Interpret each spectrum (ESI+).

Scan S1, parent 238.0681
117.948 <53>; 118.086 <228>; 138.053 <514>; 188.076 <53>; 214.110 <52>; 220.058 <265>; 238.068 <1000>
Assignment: Best ion formula, uncertain: C9H13NNaO5+. Retention 8.1 min.
Peaks: 238.068 = C9H13NNaO5+ (precursor) | 220.058 = C9H11NNaO4+ (H2O lost) | 138.053 = C5H9NNaO2+ (C4H4O3 lost) | 118.086 = C5H12NO2+ (C4HNaO3 lost)

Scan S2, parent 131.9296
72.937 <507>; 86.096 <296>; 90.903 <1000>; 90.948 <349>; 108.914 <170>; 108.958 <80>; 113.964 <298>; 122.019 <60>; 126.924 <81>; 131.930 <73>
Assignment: Likely inorganic or metal-containing ion. Retention 7.9 min.

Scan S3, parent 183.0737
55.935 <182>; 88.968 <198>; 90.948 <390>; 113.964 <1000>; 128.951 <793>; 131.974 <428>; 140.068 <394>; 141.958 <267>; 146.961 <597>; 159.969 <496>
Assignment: Composition C6H12N2NaO3+; not identified further. Another ion of the same compound would help confirm this. Much of the strong signal is not assigned to this ion. Retention 8.0 min.

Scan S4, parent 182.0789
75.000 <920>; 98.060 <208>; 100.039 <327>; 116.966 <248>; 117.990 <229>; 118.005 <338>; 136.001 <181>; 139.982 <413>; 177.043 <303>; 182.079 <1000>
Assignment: By mass alone: 100.039 C4H6NO2+, 98.060 C5H8NO+. No confident formula. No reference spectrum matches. Retention 7.9 min.

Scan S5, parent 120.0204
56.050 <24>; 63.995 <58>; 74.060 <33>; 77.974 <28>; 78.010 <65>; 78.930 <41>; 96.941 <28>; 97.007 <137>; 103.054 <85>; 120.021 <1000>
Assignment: Mass differences fit C2H2O to 78.010, C3H6 to 77.974. By mass alone: 56.050 C3H6N+. No confident formula. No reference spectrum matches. Retention 8.1 min.

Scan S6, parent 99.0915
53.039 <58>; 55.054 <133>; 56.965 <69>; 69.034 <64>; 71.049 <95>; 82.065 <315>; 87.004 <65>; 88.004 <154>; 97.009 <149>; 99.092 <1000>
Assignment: Composition C5H11N2+; not identified further. Possibly formed in the source. Retention 7.9 min.

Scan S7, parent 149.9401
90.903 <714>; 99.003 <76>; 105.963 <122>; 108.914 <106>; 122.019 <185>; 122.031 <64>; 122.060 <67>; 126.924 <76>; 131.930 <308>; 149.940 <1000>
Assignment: Likely inorganic or metal-containing ion. Retention 8.0 min.

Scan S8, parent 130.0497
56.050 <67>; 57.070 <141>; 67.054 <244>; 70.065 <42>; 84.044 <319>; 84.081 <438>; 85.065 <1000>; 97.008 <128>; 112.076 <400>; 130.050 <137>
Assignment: Best ion formula, uncertain: C5H8NO3+. Much of the strong signal is not assigned to this ion. Retention 8.1 min.

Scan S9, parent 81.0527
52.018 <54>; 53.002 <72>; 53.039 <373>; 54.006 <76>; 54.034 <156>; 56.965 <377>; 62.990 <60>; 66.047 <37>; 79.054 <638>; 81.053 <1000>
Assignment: No confident formula. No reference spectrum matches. Retention 8.1 min.

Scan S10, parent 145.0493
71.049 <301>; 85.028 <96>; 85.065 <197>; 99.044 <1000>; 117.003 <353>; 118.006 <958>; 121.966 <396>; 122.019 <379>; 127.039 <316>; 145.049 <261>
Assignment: Composition C6H9O4+; not identified further. Retention 7.9 min.

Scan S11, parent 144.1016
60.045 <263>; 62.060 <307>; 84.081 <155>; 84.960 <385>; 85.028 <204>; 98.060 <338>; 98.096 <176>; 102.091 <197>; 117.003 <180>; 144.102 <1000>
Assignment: Composition C7H14NO2+; not identified further. Retention 8.1 min.
Peaks: 144.102 = C7H14NO2+ (precursor) | 102.091 = C5H12NO+ (C2H2O lost) | 98.096 = C6H12N+ (CH2O2 lost) | 98.060 = C5H8NO+ (C2H6O lost) | 85.028 = C4H5O2+ (C3H9N lost) | 84.081 = C5H10N+ (C2H4O2 lost) | 62.060 = C2H8NO+ (C5H6O lost) | 60.045 = C2H6NO+ (C5H8O lost)

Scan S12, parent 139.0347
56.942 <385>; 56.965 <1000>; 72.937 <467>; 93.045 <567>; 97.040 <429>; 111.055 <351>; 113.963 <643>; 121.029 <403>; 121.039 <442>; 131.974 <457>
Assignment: No confident formula. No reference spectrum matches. Retention 7.9 min.

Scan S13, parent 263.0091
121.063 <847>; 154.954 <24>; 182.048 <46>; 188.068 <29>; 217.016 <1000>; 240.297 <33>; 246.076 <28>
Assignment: Formula candidates: C8H9Cl2N4O2+ 0.61. If right, neutral C8H8Cl2N4O2, [M+H]+. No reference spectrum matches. Retention 8.1 min.

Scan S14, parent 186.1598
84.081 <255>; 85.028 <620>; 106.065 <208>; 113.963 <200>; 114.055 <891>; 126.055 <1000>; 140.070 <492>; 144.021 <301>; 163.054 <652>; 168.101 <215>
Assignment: By mass alone: 84.081 C5H10N+. Possible markers: 84.081 (lysine or pipecolate immonium). No confident formula. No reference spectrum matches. Retention 7.9 min.

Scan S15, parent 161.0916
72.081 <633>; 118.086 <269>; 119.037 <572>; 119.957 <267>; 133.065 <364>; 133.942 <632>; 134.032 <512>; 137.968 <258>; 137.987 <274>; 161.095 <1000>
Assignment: Ion C6H13N2O3+, likely [M+H]+ of C6H12N2O3; structure open. Retention 8.0 min.

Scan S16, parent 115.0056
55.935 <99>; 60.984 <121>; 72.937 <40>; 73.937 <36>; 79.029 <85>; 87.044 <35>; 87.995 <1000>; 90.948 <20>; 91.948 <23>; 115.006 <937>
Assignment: Mass differences fit HCN to 87.995. Formula candidates: C4H4ClN2+ 0.89. If right, neutral C4H3ClN2, [M+H]+. Under C4H4ClN2+: fragments: 87.995 C3H3ClN+, 79.029 C4H3N2+, 60.984 C2H2Cl+. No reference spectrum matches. Retention 7.9 min.

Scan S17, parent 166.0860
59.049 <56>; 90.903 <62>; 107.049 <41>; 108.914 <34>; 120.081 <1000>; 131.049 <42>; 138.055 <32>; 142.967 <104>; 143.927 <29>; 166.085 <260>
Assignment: [M+H]+ of C9H11NO2, probably Phenylalanine, NC(Cc1ccccc1)C(=O)O. Retention 7.9 min.
Peaks: 166.085 = C9H12NO2+ (precursor) | 131.049 = C9H7O+ (H2O + NH3 lost) | 120.081 = C8H10N+ phenylalanine immonium | 107.049 = C7H7O+ (C2H5NO lost) | 59.049 = C3H7O+ (C6H5NO lost)
Ranked candidates for C9H11NO2 [M+H]+: Phenylalanine, NC(Cc1ccccc1)C(=O)O (89%) | none of these (11%)

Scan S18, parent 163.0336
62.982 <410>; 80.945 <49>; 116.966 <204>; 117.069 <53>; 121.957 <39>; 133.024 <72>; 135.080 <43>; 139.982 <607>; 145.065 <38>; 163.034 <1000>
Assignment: Likely inorganic or metal-containing ion. Retention 8.0 min.

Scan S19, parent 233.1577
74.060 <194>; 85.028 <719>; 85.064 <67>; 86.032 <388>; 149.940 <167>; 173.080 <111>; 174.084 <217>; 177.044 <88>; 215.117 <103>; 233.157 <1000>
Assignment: Composition C11H22NO4+; not identified further. The selected precursor is its M+1 isotope peak. Retention 7.9 min.

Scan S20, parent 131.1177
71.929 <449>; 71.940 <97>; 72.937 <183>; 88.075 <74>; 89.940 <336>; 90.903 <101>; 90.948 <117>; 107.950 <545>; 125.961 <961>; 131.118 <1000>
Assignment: Composition C6H15N2O+; not identified further. Much of the strong signal is not assigned to this ion. Retention 8.0 min.

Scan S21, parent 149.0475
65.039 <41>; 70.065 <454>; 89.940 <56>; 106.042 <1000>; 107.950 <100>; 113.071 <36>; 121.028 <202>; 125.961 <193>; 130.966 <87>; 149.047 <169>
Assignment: Mass differences fit HNCO to 106.042. By mass alone: 70.065 C4H8N+. Possible markers: 70.065 (proline immonium). No confident formula. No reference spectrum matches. Retention 8.1 min.

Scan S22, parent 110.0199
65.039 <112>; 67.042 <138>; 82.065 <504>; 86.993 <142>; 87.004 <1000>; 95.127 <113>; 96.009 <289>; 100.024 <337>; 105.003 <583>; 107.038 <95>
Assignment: Reads as magnesium adduct ion (MgC2H4N3O+). This scan alone may not settle the call. Retention 8.1 min.

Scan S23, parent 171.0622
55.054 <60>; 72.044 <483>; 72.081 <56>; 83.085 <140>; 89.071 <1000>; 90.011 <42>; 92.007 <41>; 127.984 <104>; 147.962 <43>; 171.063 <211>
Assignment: Best ion formula, uncertain: C6H12NaO4+. Retention 8.0 min.

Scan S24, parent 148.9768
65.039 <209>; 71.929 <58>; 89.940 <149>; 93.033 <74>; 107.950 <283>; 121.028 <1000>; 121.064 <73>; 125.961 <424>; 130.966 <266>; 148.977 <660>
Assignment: Reads as iron adduct ion (FeC2H7NO3+). Retention 8.0 min.

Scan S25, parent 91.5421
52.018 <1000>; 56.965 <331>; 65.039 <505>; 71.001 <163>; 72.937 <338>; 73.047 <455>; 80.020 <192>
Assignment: No confident formula. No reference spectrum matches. Retention 8.1 min.

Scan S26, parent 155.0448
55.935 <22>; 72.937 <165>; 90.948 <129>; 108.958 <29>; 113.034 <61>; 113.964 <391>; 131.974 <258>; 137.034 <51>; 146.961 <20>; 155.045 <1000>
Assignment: Best ion formula, uncertain: C6H7N2O3+. Another ion of the same compound would help confirm this. Retention 7.9 min.

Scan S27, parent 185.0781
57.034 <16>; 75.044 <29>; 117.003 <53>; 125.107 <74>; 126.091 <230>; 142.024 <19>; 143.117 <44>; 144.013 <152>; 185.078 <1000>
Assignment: By mass alone: 75.044 C3H7O2+, 57.034 C3H5O+. No confident formula. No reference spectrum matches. Retention 7.9 min.

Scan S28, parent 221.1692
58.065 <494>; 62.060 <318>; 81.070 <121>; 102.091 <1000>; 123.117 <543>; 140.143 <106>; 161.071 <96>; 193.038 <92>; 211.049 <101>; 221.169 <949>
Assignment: By mass alone: 102.091 C5H12NO+, 62.060 C2H8NO+, 58.065 C3H8N+. No confident formula. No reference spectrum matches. Retention 8.0 min.

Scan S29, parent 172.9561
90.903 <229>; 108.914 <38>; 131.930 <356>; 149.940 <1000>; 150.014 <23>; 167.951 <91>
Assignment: Likely inorganic or metal-containing ion. Retention 7.9 min.

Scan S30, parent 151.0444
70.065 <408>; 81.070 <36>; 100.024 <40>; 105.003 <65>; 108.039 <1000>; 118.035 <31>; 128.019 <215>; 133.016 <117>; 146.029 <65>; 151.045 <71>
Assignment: Mass differences fit HNCO to 108.039. No confident formula. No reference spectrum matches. Retention 8.1 min.

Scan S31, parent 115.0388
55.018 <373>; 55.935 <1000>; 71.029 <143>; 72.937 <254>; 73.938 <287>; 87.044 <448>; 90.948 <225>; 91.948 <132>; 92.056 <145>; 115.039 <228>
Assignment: Composition C5H7O3+; not identified further. This scan alone may not settle the call. Much of the strong signal is not assigned to this ion. Retention 8.1 min.

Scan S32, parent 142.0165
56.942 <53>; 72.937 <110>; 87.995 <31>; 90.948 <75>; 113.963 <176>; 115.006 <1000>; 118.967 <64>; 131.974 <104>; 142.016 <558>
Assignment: Best ion formula, uncertain: C5H5ClN3+. Retention 8.0 min.
Peaks: 142.016 = C5H5ClN3+ (precursor) | 115.006 = C4H4ClN2+ (HCN lost)
Ranked candidates for C5H4ClN3 [M+H]+: 2-(4-chloropyrazol-1-yl)acetonitrile, N#CCn1cc(Cl)cn1 (13%) | N#CCc1[nH]cnc1Cl (in silico) (6%) | none of these (81%)

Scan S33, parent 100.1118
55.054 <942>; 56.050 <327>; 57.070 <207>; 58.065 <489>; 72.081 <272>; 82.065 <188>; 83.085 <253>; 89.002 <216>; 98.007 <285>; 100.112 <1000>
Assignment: Ion C6H14N+, likely [M+H]+ of C6H13N; structure open. Retention 8.1 min.
Peaks: 100.112 = C6H14N+ (precursor) | 83.085 = C6H11+ (NH3 lost) | 72.081 = C4H10N+ (C2H4 lost) | 58.065 = C3H8N+ (C3H6 lost) | 57.070 = C4H9+ (C2H5N lost) | 56.050 = C3H6N+ (C3H8 lost) | 55.054 = C4H7+ (C2H7N lost)

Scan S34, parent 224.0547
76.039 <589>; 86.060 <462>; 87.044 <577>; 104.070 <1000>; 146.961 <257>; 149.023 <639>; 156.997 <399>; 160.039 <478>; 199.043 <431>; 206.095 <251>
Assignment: Composition C10H10NO5+; not identified further. This scan alone may not settle the call. Retention 8.0 min.

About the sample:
Sample origin: Homo sapiens
Material: serum (reference material SRM 909c)
Method: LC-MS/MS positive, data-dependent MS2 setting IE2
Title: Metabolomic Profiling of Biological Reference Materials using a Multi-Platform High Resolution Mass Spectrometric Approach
Tags: Metabolomics, Biofluid
MassIVE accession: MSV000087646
